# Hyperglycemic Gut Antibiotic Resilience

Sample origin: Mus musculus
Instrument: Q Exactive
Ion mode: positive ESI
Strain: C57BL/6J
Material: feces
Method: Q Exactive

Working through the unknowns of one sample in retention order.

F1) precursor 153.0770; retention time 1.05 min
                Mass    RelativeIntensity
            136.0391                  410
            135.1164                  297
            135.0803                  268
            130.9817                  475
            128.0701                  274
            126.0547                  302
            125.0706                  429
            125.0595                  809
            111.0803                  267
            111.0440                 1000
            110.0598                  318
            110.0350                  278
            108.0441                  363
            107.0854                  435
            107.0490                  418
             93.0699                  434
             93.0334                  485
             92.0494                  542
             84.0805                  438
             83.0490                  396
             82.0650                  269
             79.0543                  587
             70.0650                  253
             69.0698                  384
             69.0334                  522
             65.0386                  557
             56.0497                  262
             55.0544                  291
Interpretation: Ion formula probably C6H9N4O+. This scan alone may not settle the call.

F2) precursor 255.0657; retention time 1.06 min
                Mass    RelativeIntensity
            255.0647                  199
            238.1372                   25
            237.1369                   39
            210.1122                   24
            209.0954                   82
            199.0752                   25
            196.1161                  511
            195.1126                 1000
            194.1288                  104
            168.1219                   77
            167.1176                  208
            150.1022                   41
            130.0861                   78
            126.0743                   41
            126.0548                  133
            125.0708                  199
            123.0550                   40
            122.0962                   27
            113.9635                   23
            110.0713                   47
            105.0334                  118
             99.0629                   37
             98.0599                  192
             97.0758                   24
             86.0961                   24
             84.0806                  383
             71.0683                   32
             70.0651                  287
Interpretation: Small ions: 130.0861 C6H12NO2+, 126.0548 C6H8NO2+, 125.0708 C6H9N2O+, 98.0599 C5H8NO+, 84.0806 C5H10N+, 70.0651 C4H8N+.

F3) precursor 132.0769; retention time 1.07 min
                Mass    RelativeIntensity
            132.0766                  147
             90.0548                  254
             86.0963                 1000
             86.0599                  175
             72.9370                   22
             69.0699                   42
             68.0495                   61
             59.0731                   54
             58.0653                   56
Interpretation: Ion formula C4H10N3O2+; adduct and structure open. Much of the strong signal is not assigned to this ion.

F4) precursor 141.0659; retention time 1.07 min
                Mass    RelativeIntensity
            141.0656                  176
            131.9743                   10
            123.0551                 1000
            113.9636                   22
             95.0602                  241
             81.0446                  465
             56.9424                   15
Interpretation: [M+H]+ of C6H8N2O2; best candidate, uncertain: imidazole propionate, O=C(O)CCc1c[nH]cn1. (p = 0.53).
Candidates for C6H8N2O2 [M+H]+, with the chance of each: imidazole propionate, O=C(O)CCc1c[nH]cn1: 0.53 | 2-(1,2-dihydropyrazin-2-yl)acetic acid, O=C(O)CC1C=NC=CN1: 0.05 | not listed: 0.42
Peak assignments: 81.0446 C4H5N2+ | 95.0602 C5H7N2+ | 123.0551 C6H7N2O+ | 141.0656 C6H9N2O2+ (precursor)

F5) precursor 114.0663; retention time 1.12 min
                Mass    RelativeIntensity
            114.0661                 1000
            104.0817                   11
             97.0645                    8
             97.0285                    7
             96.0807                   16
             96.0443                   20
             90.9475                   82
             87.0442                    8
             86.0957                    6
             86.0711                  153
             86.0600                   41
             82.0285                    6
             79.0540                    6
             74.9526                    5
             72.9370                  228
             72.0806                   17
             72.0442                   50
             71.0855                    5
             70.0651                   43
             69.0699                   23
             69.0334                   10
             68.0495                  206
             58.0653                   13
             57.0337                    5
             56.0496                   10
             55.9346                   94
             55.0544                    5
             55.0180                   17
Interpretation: Ion formula probably C4H8N3O+.

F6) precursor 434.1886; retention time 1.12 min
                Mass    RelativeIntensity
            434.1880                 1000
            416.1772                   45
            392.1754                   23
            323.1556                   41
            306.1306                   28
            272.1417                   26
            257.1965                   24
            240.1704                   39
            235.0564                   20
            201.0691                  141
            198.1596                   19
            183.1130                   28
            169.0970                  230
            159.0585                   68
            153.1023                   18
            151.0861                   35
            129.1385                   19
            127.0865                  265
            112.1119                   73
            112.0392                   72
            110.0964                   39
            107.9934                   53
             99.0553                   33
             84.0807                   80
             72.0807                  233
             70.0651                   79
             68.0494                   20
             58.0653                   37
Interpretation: Ion C17H32N5O4S2+, likely [M+H]+ of C17H31N5O4S2; structure open. (p = 0.85).
Peak assignments: 58.0653 C3H8N+ | 68.0494 C4H6N+ | 70.0651 C4H8N+ | 72.0807 C4H10N+ | 84.0807 C5H10N+ | 99.0553 C4H7N2O+ | 107.9934 C2H6NS2+ | 110.0964 C7H12N+ | 112.0392 C5H6NO2+ | 112.1119 C7H14N+ | 127.0865 C6H11N2O+ | 129.1385 C7H17N2+ | 151.0861 C8H11N2O+ | 153.1023 C8H13N2O+ | 159.0585 C6H11N2OS+ | 169.0970 C8H13N2O2+ | 183.1130 C9H15N2O2+ | 198.1596 C10H20N3O+ | 240.1704 C12H22N3O2+ | 257.1965 C12H25N4O2+ | 272.1417 C12H22N3O2S+ | 306.1306 C12H24N3O2S2+ | 323.1556 C12H27N4O2S2+ | 416.1772 C17H30N5O3S2+ | 434.1880 C17H32N5O4S2+ (precursor)

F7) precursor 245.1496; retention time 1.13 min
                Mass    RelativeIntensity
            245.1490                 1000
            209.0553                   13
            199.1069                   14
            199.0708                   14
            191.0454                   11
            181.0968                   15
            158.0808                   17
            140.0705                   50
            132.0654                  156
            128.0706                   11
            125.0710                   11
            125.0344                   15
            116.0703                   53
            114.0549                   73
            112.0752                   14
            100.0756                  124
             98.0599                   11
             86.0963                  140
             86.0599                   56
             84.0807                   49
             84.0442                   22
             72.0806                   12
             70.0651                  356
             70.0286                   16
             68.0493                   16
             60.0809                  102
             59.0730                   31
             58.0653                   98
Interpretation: Ion C11H21N2O4+, likely [M+H]+ of C11H20N2O4; structure open. (p = 0.78).
Candidates for C11H20N2O4 [M+H]+, with the chance of each: isoleucyl-hydroxyproline, CCC(C)C(N)C(=O)N1CC(O)CC1C(=O)O: 0.10 | CC(C)CC(N)C(=O)N1CC(O)CC1C(=O)O: 0.09 | not listed: 0.81
Peak assignments: 58.0653 C3H8N+ | 60.0809 C3H10N+ | 68.0493 C4H6N+ | 70.0286 C3H4NO+ | 70.0651 C4H8N+ | 84.0442 C4H6NO+ | 84.0807 C5H10N+ | 86.0599 C4H8NO+ | 86.0963 C5H12N+ | 100.0756 C5H10NO+ | 112.0752 C6H10NO+ | 114.0549 C5H8NO2+ | 116.0703 C5H10NO2+ | 125.0344 C5H5N2O2+ | 132.0654 C5H10NO3+ | 140.0705 C7H10NO2+ | 158.0808 C7H12NO3+ | 181.0968 C9H13N2O2+ | 245.1490 C11H21N2O4+ (precursor)

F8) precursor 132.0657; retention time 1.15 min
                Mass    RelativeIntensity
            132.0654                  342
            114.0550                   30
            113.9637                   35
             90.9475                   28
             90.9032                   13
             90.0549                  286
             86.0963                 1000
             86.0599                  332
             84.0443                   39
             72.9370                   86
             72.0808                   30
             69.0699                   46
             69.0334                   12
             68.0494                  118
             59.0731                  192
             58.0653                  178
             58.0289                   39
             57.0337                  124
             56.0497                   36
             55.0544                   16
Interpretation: Ion C5H10NO3+, likely [M+H]+ of C5H9NO3; structure open. Class: Carboxylic acids and derivatives. (p = 0.92).
Candidates for C5H9NO3 [M+H]+, with the chance of each: N-acetylalanine, CC(=O)NC(C)C(=O)O: 0.46 | N-Acetyl-beta-alanine, CC(=O)NCCC(=O)O: 0.03 | not listed: 0.51
Peak assignments: 57.0337 C3H5O+ | 58.0653 C3H8N+ | 68.0494 C4H6N+ | 86.0599 C4H8NO+ | 90.0549 C3H8NO2+ | 132.0654 C5H10NO3+ (precursor)
